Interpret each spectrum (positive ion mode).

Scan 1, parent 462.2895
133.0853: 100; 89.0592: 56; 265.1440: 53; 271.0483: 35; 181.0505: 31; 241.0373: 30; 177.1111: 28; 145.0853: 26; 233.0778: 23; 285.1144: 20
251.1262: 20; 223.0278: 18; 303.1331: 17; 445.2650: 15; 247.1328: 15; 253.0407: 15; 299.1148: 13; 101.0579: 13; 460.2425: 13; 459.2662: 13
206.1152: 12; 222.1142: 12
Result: Neutral losses: NH3 to 445.2650. Ion C19H44NO11+, likely [M+NH4]+ of C19H40O11; structure open. This scan alone may not settle the call. Elutes at 171 s.

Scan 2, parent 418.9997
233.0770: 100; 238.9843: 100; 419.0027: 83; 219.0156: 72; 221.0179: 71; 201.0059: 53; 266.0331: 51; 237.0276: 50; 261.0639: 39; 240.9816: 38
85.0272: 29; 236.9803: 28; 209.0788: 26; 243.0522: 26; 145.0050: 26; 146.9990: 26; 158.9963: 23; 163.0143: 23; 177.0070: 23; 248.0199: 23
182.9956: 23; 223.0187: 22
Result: Best ion formula, uncertain: C12H19Cl3NaO8+. This scan alone may not settle the call. Elutes at 158 s.

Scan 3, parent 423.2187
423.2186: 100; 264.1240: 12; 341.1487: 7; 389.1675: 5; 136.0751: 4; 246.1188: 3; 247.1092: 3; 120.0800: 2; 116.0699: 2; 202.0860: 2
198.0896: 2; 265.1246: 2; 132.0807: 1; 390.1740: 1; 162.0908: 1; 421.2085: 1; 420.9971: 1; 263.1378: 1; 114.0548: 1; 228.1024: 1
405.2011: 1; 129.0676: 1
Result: Small ions: 116.0699 C5H10NO2+. No formula scored well. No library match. Elutes at 161 s.

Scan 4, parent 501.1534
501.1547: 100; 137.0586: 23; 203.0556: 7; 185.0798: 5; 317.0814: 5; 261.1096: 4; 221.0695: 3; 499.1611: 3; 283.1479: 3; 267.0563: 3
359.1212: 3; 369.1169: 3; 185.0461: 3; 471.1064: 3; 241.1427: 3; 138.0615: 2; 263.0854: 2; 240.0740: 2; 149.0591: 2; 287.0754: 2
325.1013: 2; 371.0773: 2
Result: Best ion formula, uncertain: C20H30NaO13+. This scan alone may not settle the call. Elutes at 133 s.

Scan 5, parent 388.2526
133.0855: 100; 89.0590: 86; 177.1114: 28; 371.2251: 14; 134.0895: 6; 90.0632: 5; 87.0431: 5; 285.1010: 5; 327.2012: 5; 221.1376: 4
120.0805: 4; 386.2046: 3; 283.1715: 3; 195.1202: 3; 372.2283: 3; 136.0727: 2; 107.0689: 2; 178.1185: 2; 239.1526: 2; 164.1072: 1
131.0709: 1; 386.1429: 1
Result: Neutral losses: NH3 to 371.2251. Fragment formulas: 133.0855 C6H13O3+, 89.0590 C4H9O2+. Likely Octaethylene glycol, OCCOCCOCCOCCOCCOCCOCCOCCO (C16H34O9, [M+NH4]+). Elutes at 167 s.
Chance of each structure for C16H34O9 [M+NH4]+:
- Octaethylene glycol, OCCOCCOCCOCCOCCOCCOCCOCCO, p=0.88
- not listed, p=0.12

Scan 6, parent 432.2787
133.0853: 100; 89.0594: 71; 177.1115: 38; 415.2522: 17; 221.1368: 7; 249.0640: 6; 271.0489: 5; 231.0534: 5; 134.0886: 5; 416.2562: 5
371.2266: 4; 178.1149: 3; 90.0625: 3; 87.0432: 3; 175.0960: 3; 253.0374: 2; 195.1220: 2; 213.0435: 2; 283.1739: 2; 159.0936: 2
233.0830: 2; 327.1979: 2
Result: Neutral losses: NH3 to 415.2522. Main product ions: 177.1115 C8H17O4+, 133.0853 C6H13O3+, 89.0594 C4H9O2+. Likely Nonaethylene glycol, OCCOCCOCCOCCOCCOCCOCCOCCOCCO (C18H38O10, [M+NH4]+). Class: Organooxygen compounds. Elutes at 176 s.
Chance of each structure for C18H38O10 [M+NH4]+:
- Nonaethylene glycol, OCCOCCOCCOCCOCCOCCOCCOCCOCCO, p=0.86
- not listed, p=0.14

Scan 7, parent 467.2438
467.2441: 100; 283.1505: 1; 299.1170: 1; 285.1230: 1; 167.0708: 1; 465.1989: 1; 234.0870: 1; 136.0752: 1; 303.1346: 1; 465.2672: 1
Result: Composition C19H40NaO11+; not identified further. This ion alone may not settle the call. Elutes at 170 s.

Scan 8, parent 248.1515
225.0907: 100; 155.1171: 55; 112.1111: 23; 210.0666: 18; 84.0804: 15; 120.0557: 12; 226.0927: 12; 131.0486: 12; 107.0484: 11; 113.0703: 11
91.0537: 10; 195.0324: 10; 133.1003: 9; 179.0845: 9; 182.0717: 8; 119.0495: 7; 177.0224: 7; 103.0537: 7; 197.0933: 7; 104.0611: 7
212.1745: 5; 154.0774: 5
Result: Small ions: 112.1111 C7H14N+, 84.0804 C5H10N+. No formula scored well. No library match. Elutes at 166 s.

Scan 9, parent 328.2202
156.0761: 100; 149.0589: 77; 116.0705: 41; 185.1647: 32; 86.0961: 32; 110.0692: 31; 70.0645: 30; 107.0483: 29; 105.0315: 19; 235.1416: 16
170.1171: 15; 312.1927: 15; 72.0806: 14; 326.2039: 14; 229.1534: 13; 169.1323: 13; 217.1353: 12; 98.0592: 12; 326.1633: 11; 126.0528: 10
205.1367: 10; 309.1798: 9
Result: Small ions: 116.0705 C5H10NO2+, 86.0961 C5H12N+, 70.0645 C4H8N+. Commonly read as 86.0961 (leucine or isoleucine immonium), 70.0645 (proline immonium), though other structures fit. No formula scored well. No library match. Elutes at 146 s.

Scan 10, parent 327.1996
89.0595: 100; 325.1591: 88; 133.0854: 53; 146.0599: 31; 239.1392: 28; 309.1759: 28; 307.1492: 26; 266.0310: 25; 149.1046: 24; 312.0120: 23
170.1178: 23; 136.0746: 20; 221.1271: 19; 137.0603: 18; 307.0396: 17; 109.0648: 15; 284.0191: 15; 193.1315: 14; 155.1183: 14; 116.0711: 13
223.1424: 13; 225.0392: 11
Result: Composition C14H31O8+; not identified further. This scan alone may not settle the call. Some main peaks are unassigned, so the spectrum may be mixed. Elutes at 155 s.

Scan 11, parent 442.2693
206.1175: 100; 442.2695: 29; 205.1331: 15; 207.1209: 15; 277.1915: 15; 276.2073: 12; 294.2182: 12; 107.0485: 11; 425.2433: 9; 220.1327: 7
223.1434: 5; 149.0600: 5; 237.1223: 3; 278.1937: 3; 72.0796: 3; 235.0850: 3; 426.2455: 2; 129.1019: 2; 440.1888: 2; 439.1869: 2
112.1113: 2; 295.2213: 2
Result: Main product ions: 276.2073 C16H26N3O+, 206.1175 C12H16NO2+, 205.1331 C12H17N2O+, 107.0485 C7H7O+. Ion C25H36N3O4+, likely [M+H]+ of C25H35N3O4; structure open. Class: Phenols. Elutes at 184 s.
Chance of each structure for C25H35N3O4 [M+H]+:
- NCCCCN(CCCNC(=O)CCc1ccc(O)cc1)C(=O)CCc1ccc(O)cc1 (in silico), p=0.11
- O=C(CCc1ccc(O)cc1)NCCCCNCCCNC(=O)CCc1ccc(O)cc1 (in silico), p=0.05
- not listed, p=0.84

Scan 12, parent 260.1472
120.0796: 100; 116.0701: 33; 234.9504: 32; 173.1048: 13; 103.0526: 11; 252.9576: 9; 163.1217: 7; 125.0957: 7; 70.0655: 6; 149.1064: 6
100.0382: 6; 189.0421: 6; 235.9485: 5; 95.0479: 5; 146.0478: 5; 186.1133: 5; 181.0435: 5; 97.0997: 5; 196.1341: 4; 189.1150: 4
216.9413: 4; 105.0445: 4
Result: Small ions: 116.0701 C5H10NO2+, 70.0655 C4H8N+. No formula scored well. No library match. Elutes at 147 s.

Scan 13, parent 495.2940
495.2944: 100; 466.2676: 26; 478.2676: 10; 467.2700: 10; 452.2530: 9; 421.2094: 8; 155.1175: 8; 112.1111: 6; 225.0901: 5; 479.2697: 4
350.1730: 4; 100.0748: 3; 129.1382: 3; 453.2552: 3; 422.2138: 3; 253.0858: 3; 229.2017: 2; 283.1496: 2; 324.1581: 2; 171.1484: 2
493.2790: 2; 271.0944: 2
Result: Neutral losses: NH3 to 478.2676. Main product ions: 478.2676 C28H36N3O4+, 466.2676 C27H36N3O4+, 452.2530 C26H34N3O4+, 421.2094 C25H29N2O4+, 155.1175 C8H15N2O+, 112.1111 C7H14N+. Ion C28H39N4O4+, likely [M+H]+ of C28H38N4O4; structure open. Class: Macrolactams. Elutes at 165 s.
Chance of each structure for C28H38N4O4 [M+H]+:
- O=C1CC2NCCCNCCCCN(CCCN1)C(=O)CCc1ccc(O)c(c1)Oc1ccc2cc1 (in silico), p=0.17
- not listed, p=0.83

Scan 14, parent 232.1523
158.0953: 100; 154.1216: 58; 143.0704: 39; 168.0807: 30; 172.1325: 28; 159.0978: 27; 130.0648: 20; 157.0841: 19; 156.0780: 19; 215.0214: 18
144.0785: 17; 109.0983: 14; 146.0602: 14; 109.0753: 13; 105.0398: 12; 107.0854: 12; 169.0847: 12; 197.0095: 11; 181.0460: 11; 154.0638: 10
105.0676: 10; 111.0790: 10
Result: Formula candidates: C11H22NO4+ (61% of fragment height). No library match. Elutes at 141 s.

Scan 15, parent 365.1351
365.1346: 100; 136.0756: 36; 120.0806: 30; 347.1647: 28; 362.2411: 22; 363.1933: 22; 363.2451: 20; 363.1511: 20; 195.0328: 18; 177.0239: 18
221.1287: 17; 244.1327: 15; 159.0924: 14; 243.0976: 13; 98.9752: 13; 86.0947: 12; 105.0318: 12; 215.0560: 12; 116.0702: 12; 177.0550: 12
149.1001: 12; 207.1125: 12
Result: Small ions: 116.0702 C5H10NO2+, 86.0947 C5H12N+. Commonly read as 86.0947 (leucine or isoleucine immonium), though other structures fit. No formula scored well. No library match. Elutes at 163 s.

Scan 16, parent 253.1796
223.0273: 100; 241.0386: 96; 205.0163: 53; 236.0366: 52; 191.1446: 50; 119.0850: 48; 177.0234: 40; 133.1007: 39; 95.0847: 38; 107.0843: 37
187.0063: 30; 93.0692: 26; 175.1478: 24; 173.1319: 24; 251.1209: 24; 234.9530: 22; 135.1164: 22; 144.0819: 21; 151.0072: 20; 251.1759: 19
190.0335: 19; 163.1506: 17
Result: No formula scored well. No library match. Elutes at 173 s.

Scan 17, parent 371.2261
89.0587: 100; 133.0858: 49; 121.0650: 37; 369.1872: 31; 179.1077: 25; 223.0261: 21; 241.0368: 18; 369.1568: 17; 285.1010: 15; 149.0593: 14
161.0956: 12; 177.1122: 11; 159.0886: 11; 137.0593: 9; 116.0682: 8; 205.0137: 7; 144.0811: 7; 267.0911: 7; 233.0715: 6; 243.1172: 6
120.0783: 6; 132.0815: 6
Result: Tentatively Octaethylene glycol, OCCOCCOCCOCCOCCOCCOCCOCCO (C16H34O9, [M+H]+). This scan alone may not settle the call. Elutes at 168 s.
Chance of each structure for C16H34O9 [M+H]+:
- Octaethylene glycol, OCCOCCOCCOCCOCCOCCOCCOCCO, p=0.64
- not listed, p=0.36

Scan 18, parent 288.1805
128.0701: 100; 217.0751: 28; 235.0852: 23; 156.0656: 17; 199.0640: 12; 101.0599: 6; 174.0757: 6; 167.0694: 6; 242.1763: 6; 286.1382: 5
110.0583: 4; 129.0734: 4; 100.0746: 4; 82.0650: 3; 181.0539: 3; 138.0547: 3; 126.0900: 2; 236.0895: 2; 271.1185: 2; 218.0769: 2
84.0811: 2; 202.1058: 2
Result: Best ion formula, uncertain: C14H26NO5+. This scan alone may not settle the call. Elutes at 183 s.

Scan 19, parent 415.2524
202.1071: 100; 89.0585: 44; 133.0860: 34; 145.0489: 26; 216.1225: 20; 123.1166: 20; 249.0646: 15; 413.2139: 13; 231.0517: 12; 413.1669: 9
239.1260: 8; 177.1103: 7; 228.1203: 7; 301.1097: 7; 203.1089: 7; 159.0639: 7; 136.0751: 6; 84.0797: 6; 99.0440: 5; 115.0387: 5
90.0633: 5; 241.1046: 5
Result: Best ion formula, uncertain: C18H39O10+. Some main peaks are unassigned, so the spectrum may be mixed. Elutes at 178 s.

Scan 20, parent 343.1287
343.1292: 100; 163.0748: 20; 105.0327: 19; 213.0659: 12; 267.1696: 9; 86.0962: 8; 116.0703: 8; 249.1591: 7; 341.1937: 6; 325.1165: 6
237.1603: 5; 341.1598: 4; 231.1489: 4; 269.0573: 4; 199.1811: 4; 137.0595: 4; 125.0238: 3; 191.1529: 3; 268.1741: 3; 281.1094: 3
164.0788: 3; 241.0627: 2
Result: Neutral losses: H2O to 325.1165. Small ions: 116.0703 C5H10NO2+, 86.0962 C5H12N+. Commonly read as 86.0962 (leucine or isoleucine immonium), though other structures fit. No formula scored well. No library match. Elutes at 167 s.

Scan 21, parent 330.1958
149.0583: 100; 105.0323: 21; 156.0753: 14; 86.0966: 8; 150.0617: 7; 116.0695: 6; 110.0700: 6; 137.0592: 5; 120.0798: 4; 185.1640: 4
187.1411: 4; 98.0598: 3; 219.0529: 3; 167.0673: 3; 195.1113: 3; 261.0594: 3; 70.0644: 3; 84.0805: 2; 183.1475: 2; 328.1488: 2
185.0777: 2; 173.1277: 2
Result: Best ion formula, uncertain: C16H28NO6+. The call may need more than this one scan. Elutes at 138 s.

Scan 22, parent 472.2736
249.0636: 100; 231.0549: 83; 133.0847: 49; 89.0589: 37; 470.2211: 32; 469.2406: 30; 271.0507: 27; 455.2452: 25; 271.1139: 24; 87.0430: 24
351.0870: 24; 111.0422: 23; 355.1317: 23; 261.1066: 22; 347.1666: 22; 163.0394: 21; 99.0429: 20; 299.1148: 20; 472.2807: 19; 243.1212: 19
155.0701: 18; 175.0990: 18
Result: Neutral losses: NH3 to 455.2452. Best ion formula, uncertain: C20H42NO11+. This scan alone may not settle the call. Elutes at 177 s.

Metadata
Organism or sample type: Homo sapiens
Instrument: impact
Method: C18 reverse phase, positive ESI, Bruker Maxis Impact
Extract: methanol-water (1:1)
Material: feces
Clinical group: type 1 diabetes
Dataset: SEED Grants - - Fecal
